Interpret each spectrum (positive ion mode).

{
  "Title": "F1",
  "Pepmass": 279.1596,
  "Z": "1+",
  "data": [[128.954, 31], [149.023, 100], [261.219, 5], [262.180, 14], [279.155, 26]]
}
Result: Ion C16H23O4+, likely [M+H]+ of C16H22O4; structure open. Class: Benzene and substituted derivatives. A better scan would help confirm this. RT 171 s.
Peaks: 149.023 = C8H5O3+ loss of C8H18O
Ranked candidates for C16H22O4 [M+H]+: Dibutyl phthalate, CCCCOC(=O)c1ccccc1C(=O)OCCCC (0.29) | Diisobutyl phthalate, CC(C)COC(=O)c1ccccc1C(=O)OCC(C)C (0.09) | MEHP, CCCCC(CC)COC(=O)c1ccccc1C(=O)O (0.06) | Octyl hydrogen phthalate, CCCCCCCCOC(=O)c1ccccc1C(=O)O (0.04) | none of these (0.52)

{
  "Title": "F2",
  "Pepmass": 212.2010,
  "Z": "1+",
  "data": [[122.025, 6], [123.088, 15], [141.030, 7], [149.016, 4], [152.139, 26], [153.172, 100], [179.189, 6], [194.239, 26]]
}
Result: Ion formula probably C13H26NO+. A better scan would help confirm this. Much of the strong signal is not assigned to this ion. RT 110 s.

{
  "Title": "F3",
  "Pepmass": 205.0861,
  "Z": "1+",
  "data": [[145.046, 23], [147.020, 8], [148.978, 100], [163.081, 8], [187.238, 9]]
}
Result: Reads as inorganic or metal-containing ion. A better scan would help confirm this. RT 109 s.

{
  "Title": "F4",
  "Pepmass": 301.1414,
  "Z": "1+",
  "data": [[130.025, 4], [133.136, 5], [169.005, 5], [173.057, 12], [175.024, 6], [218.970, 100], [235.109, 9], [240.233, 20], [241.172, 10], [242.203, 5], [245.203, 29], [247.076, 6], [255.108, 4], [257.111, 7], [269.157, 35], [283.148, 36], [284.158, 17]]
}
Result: Ion formula probably C16H22NaO4+. Another ion of the same compound would help confirm this. RT 164 s.

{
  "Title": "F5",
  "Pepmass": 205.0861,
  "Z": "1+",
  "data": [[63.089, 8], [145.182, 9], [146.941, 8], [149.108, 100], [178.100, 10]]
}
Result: Reads as inorganic or metal-containing ion. A better scan would help confirm this. RT 121 s.

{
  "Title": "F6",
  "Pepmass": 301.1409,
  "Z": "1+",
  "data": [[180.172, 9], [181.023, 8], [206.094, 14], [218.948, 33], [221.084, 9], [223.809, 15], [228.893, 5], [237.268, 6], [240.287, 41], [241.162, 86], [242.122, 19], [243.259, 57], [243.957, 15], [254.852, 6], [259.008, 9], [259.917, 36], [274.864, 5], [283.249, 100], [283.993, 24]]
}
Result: Ion formula probably C16H22NaO4+. A better scan would help confirm this. Much of the strong signal is not assigned to this ion. RT 88 s.

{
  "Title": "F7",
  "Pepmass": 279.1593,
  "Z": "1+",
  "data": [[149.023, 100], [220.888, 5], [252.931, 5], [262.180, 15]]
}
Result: Ion C16H23O4+, likely [M+H]+ of C16H22O4; structure open. A better scan would help confirm this. RT 106 s.
Peaks: 149.023 = C8H5O3+ loss of C8H18O
Ranked candidates for C16H22O4 [M+H]+: Octyl hydrogen phthalate, CCCCCCCCOC(=O)c1ccccc1C(=O)O (0.21) | Dibutyl phthalate, CCCCOC(=O)c1ccccc1C(=O)OCCCC (0.03) | none of these (0.76)

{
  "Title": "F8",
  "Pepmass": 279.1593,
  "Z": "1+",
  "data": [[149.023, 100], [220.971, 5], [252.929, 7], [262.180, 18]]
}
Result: Ion C16H23O4+, likely [M+H]+ of C16H22O4; structure open. Class: Benzene and substituted derivatives. A better scan would help confirm this. RT 93 s.
Peaks: 149.023 = C8H5O3+ loss of C8H18O
Ranked candidates for C16H22O4 [M+H]+: Dibutyl phthalate, CCCCOC(=O)c1ccccc1C(=O)OCCCC (0.30) | Diisobutyl phthalate, CC(C)COC(=O)c1ccccc1C(=O)OCC(C)C (0.10) | MEHP, CCCCC(CC)COC(=O)c1ccccc1C(=O)O (0.07) | Octyl hydrogen phthalate, CCCCCCCCOC(=O)c1ccccc1C(=O)O (0.05) | none of these (0.48)

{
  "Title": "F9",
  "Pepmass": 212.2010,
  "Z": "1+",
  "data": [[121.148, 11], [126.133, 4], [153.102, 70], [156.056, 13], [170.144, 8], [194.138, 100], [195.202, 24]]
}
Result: Ion formula probably C13H26NO+. A better scan would help confirm this. Much of the strong signal is not assigned to this ion. RT 123 s.

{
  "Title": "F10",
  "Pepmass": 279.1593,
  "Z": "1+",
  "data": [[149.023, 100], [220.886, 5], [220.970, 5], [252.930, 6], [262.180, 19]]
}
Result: Ion C16H23O4+, likely [M+H]+ of C16H22O4; structure open. A better scan would help confirm this. RT 80 s.
Peaks: 149.023 = C8H5O3+ loss of C8H18O
Ranked candidates for C16H22O4 [M+H]+: Dibutyl phthalate, CCCCOC(=O)c1ccccc1C(=O)OCCCC (0.22) | Diisobutyl phthalate, CC(C)COC(=O)c1ccccc1C(=O)OCC(C)C (0.04) | Octyl hydrogen phthalate, CCCCCCCCOC(=O)c1ccccc1C(=O)O (0.04) | none of these (0.70)

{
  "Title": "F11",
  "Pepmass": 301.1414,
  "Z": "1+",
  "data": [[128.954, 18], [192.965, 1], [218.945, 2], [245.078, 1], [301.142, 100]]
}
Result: Ion formula C16H22NaO4+; adduct and structure open. Another ion of the same compound would help confirm this. RT 175 s.

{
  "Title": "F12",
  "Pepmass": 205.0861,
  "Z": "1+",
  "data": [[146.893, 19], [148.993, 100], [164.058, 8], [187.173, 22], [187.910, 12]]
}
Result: Reads as inorganic or metal-containing ion. A better scan would help confirm this. RT 96 s.

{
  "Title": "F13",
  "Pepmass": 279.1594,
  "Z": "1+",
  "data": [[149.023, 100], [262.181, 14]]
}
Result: Ion C16H23O4+, likely [M+H]+ of C16H22O4; structure open. Class: Benzene and substituted derivatives. A better scan would help confirm this. RT 132 s.
Peaks: 149.023 = C8H5O3+ loss of C8H18O
Ranked candidates for C16H22O4 [M+H]+: Dibutyl phthalate, CCCCOC(=O)c1ccccc1C(=O)OCCCC (0.30) | Diisobutyl phthalate, CC(C)COC(=O)c1ccccc1C(=O)OCC(C)C (0.10) | MEHP, CCCCC(CC)COC(=O)c1ccccc1C(=O)O (0.07) | Octyl hydrogen phthalate, CCCCCCCCOC(=O)c1ccccc1C(=O)O (0.05) | none of these (0.48)

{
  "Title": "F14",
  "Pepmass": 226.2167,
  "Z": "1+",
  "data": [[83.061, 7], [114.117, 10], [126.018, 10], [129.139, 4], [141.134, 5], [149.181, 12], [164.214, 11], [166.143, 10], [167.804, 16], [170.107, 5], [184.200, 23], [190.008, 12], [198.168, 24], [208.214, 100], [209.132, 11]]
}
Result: No formula scored well. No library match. RT 92 s.

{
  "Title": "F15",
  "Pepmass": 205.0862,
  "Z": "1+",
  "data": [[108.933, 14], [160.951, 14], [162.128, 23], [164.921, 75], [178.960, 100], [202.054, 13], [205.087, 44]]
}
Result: Reads as inorganic or metal-containing ion. RT 82 s.

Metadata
Source: Homo sapiens
MS platform: LTQ Orbitrap Velos
This injection: material: cultured cells (lipid extract); strain: Huh7 cell line; method: positive ion mode lipidomics, LC-MS/MS; treatment: mock infection; time: 48 h post infection
Data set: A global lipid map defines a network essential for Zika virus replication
